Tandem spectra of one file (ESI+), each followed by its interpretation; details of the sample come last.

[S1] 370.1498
57.0706 / 8 = C4H9+
74.0971 / 100 = C4H12N+
218.2098 / 9
218.2355 / 9
252.1242 / 20 = C13H18NO4+
278.1042 / 9 = C14H16NO5+ loss of C3H8O3
292.1191 / 10 = C15H18NO5+ loss of C2H6O3
307.1188 / 8 = C16H19O6+ loss of CH5NO2
338.1228 / 8
352.1379 / 9
Result: Best ion formula, uncertain: C17H24NO8+. Estimated probability 0.64. Retention time: 222 s.

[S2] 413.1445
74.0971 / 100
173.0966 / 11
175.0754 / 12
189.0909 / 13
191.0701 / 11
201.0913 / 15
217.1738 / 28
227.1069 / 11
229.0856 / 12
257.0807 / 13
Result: Best ion formula, uncertain: C19H25O10+. Much of the strong signal is not assigned to this ion. Retention time: 225 s.

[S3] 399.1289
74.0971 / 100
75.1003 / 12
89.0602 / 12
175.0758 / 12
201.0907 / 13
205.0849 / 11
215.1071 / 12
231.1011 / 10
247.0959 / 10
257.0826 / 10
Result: Best ion formula, uncertain: C18H23O10+. A better scan would help confirm this. Much of the strong signal is not assigned to this ion. Retention time: 226 s.

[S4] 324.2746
57.0706 / 10 = C4H9+
59.0498 / 25 = C3H7O+
74.0971 / 100
117.0910 / 6 = C6H13O2+
218.0829 / 3
232.0979 / 3
278.1415 / 3
292.1188 / 5
306.0985 / 3
306.1351 / 5
Result: Best ion formula, uncertain: C16H38NO5+. Estimated probability 0.57. Retention time: 230 s.

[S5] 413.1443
74.0971 / 100
173.0961 / 12 = C12H13O+
175.0750 / 11 = C11H11O2+
189.0912 / 11 = C12H13O2+
191.0703 / 11 = C11H11O3+
243.1015 / 13 = C15H15O3+
271.0967 / 11 = C16H15O4+
289.1090 / 12 = C16H17O5+
317.1028 / 12 = C17H17O6+ loss of C2H8O4
331.1180 / 11 = C18H19O6+ loss of CH6O4
Result: Ion C19H25O10+, likely [M+H]+ of C19H24O10; structure open. Estimated probability 0.94. Retention time: 231 s.

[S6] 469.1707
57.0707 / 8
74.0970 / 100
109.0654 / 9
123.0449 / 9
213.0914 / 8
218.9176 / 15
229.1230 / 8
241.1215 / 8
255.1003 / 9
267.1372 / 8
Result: Small ions: 123.0449 C7H7O2+, 109.0654 C7H9O+, 74.0970 C4H12N+. Retention time: 231 s.

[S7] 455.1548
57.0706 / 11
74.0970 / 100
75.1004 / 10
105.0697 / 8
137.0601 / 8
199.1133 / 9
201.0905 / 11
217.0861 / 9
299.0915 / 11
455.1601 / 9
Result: Best ion formula, uncertain: C21H27O11+. Another ion of the same compound would help confirm this. Much of the strong signal is not assigned to this ion. Retention time: 234 s.

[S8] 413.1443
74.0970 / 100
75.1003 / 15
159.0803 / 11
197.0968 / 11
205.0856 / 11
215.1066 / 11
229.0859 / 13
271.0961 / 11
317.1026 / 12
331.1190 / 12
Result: Best ion formula, uncertain: C19H25O10+. Much of the strong signal is not assigned to this ion. Retention time: 237 s.

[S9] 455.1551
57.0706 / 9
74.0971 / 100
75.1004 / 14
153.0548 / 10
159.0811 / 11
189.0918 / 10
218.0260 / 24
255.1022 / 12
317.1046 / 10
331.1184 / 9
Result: Best ion formula, uncertain: C21H27O11+. Much of the strong signal is not assigned to this ion. Retention time: 241 s.

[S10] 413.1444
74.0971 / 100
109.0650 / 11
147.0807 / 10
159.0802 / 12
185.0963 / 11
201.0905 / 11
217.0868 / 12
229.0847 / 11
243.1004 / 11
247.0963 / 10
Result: Ion C19H25O10+, likely [M+H]+ of C19H24O10; structure open. Much of the strong signal is not assigned to this ion. Retention time: 247 s.

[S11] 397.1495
74.0970 / 100
185.0961 / 27 = C13H13O+
189.0907 / 26 = C12H13O2+
203.1062 / 28
213.0909 / 27 = C14H13O2+
215.1064 / 27
217.9368 / 33
227.1073 / 29 = C15H15O2+
273.1117 / 31
397.1524 / 26 = C19H25O9+ precursor
Result: Ion C19H25O9+, likely [M+H]+ of C19H24O9; structure open. Estimated probability 0.90. Retention time: 248 s.

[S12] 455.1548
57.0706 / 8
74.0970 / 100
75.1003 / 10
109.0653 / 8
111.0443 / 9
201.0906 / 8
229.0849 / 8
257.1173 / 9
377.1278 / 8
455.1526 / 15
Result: Small ions: 111.0443 C6H7O2+, 109.0653 C7H9O+, 74.0970 C4H12N+. Retention time: 249 s.

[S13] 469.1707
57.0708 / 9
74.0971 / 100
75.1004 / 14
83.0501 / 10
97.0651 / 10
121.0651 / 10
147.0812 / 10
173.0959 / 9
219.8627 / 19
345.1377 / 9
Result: Small ions: 121.0651 C8H9O+, 97.0651 C6H9O+, 74.0971 C4H12N+. Retention time: 251 s.

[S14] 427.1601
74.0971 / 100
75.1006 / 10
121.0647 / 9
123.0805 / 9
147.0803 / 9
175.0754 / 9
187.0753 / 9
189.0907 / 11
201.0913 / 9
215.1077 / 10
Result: Best ion formula, uncertain: C20H27O10+. Much of the strong signal is not assigned to this ion. Retention time: 252 s.

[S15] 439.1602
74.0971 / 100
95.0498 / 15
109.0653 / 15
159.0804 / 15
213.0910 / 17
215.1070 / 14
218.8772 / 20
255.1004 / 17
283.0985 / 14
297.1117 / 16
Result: Best ion formula, uncertain: C21H27O10+. Retention time: 253 s.

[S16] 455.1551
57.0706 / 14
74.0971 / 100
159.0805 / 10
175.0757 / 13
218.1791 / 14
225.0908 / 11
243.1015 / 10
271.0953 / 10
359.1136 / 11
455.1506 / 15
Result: Small ions: 159.0805 C11H11O+, 74.0971 C4H12N+. Retention time: 255 s.

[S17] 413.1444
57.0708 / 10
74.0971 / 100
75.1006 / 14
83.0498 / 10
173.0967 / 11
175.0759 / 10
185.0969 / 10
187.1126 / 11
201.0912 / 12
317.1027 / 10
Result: Best ion formula, uncertain: C19H25O10+. Much of the strong signal is not assigned to this ion. Retention time: 261 s.

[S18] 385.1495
73.0291 / 39 = C3H5O2+
74.0971 / 80
80.0550 / 26
89.0602 / 100 = C4H9O2+
133.0859 / 20 = C6H13O3+
175.0751 / 18 = C11H11O2+
189.0909 / 19 = C12H13O2+
201.0907 / 23 = C13H13O2+
215.1066 / 21 = C14H15O2+
218.1685 / 18
Result: Ion C18H25O9+, likely [M+H]+ of C18H24O9; structure open. Estimated probability 0.87. Retention time: 266 s.

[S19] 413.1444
74.0970 / 100
145.1014 / 14 = C11H13+
157.1017 / 14 = C12H13+
159.0799 / 12
161.0953 / 15
177.0914 / 15 = C11H13O2+
185.0962 / 13 = C13H13O+
201.0907 / 14 = C13H13O2+
215.1071 / 15 = C14H15O2+
227.1071 / 14 = C15H15O2+
Result: Best ion formula, uncertain: C19H25O10+. Estimated probability 0.60. Retention time: 268 s.
Possible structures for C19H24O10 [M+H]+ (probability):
- CC=CC(OC(C)=O)C(C=CC(=O)OCC1COC(=O)C1OC(C)=O)OC(C)=O (0.14)
- other (0.86)

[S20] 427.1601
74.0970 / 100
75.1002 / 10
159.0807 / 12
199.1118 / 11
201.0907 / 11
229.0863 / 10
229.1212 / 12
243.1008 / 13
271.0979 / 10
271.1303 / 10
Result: Best ion formula, uncertain: C20H27O10+. Another ion of the same compound would help confirm this. Much of the strong signal is not assigned to this ion. Retention time: 270 s.

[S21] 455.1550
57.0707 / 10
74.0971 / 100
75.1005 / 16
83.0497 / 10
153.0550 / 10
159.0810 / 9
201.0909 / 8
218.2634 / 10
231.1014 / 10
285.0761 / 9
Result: Small ions: 153.0550 C8H9O3+, 83.0497 C5H7O+, 74.0971 C4H12N+. Retention time: 272 s.

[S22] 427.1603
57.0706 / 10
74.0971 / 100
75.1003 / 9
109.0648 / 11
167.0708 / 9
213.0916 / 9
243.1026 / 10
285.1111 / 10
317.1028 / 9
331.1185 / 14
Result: Ion formula C20H27O10+; adduct and structure open. Another ion of the same compound would help confirm this. Much of the strong signal is not assigned to this ion. Retention time: 277 s.

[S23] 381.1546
74.0971 / 100
157.1010 / 31 = C12H13+
173.0961 / 36 = C12H13O+
201.0918 / 34 = C13H13O2+
215.1067 / 42 = C14H15O2+
243.1019 / 35 = C15H15O3+
257.1176 / 33 = C16H17O3+
303.1239 / 30 = C17H19O5+ loss of C2H6O3
317.1383 / 30
363.1435 / 26
Result: Ion C19H25O8+, likely [M+H]+ of C19H24O8; structure open. Estimated probability 0.94. Retention time: 282 s.

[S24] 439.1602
74.0971 / 100
75.1004 / 18
185.0963 / 18 = C13H13O+
227.1067 / 17 = C15H15O2+
241.1223 / 16 = C16H17O2+
269.1172 / 15 = C17H17O3+
297.1121 / 17
301.1082 / 16 = C17H17O5+
315.1240 / 18 = C18H19O5+
439.1587 / 32 = C21H27O10+ precursor
Result: Best ion formula, uncertain: C21H27O10+. Estimated probability 0.76. Retention time: 282 s.

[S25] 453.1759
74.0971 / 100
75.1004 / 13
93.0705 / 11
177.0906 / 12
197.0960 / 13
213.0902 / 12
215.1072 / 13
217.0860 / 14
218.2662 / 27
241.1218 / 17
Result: Best ion formula, uncertain: C22H29O10+. Retention time: 285 s.

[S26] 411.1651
74.0971 / 100
109.0652 / 21 = C7H9O+
163.0753 / 19 = C10H11O2+
173.0964 / 21 = C12H13O+
199.1118 / 20 = C14H15O+
227.1064 / 25
241.1222 / 21 = C16H17O2+
245.1171 / 21 = C15H17O3+
269.1176 / 21 = C17H17O3+
315.1228 / 21 = C18H19O5+ loss of C2H8O4
Result: Best ion formula, uncertain: C20H27O9+. Estimated probability 0.83. Retention time: 288 s.

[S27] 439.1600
74.0971 / 100
135.0810 / 18 = C9H11O+
218.0587 / 31 = C12H10O4+•
227.1076 / 20 = C15H15O2+
255.1021 / 18 = C16H15O3+
269.1172 / 16 = C17H17O3+
301.1085 / 23 = C17H17O5+
315.1237 / 15 = C18H19O5+
421.1501 / 16 = C21H25O9+ loss of H2O
439.1612 / 32 = C21H27O10+ precursor
Result: Best ion formula, uncertain: C21H27O10+. Estimated probability 0.83. Retention time: 288 s.

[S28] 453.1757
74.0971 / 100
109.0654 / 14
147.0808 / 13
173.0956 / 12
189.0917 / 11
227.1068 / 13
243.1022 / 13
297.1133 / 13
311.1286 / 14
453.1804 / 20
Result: Best ion formula, uncertain: C22H29O10+. A better scan would help confirm this. Retention time: 295 s.

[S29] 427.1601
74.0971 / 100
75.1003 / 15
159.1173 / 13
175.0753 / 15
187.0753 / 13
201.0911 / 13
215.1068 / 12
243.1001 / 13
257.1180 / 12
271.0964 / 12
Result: Best ion formula, uncertain: C20H27O10+. A better scan would help confirm this. Retention time: 297 s.

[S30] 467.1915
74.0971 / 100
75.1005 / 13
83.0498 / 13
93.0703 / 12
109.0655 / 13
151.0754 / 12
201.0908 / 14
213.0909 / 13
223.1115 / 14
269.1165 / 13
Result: Best ion formula, uncertain: C23H31O10+. Another ion of the same compound would help confirm this. Retention time: 300 s.

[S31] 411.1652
74.0970 / 100
159.0805 / 21 = C11H11O+
201.0908 / 23 = C13H13O2+
218.9411 / 24
227.1066 / 26 = C15H15O2+
241.1217 / 23
245.1173 / 23 = C15H17O3+
255.1009 / 26
287.1277 / 23
315.1228 / 22
Result: Best ion formula, uncertain: C20H27O9+. Estimated probability 0.71. Retention time: 302 s.

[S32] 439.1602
57.0705 / 12 = C4H9+
74.0971 / 100
83.0496 / 12 = C5H7O+
187.1115 / 11 = C13H15O+
189.0907 / 12 = C12H13O2+
213.0917 / 13 = C14H13O2+
255.1005 / 12
257.0812 / 11 = C15H13O4+
269.1167 / 12
273.1137 / 11 = C16H17O4+
Result: Best ion formula, uncertain: C21H27O10+. Estimated probability 0.74. Retention time: 305 s.

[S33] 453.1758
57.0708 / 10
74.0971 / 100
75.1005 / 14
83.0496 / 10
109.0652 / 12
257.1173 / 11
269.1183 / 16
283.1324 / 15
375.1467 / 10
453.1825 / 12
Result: Best ion formula, uncertain: C22H29O10+. Much of the strong signal is not assigned to this ion. Retention time: 306 s.

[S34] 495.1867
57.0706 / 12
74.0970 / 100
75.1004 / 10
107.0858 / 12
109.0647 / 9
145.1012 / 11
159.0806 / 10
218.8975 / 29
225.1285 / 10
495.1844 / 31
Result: Small ions: 159.0806 C11H11O+, 145.1012 C11H13+, 109.0647 C7H9O+, 107.0858 C8H11+, 74.0970 C4H12N+, 57.0706 C4H9+. Retention time: 307 s.

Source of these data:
Source given for the study: environmental samples
MS platform: Q Exactive HF
Study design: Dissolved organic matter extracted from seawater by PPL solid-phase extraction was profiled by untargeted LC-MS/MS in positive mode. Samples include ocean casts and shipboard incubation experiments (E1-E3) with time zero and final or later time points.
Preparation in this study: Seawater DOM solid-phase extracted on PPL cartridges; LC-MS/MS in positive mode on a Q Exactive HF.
Method: LC-MS/MS positive mode, Q Exactive HF
Extract: PPL solid-phase extraction
Setting: ocean cast 43
Material: seawater dissolved organic matter
Title: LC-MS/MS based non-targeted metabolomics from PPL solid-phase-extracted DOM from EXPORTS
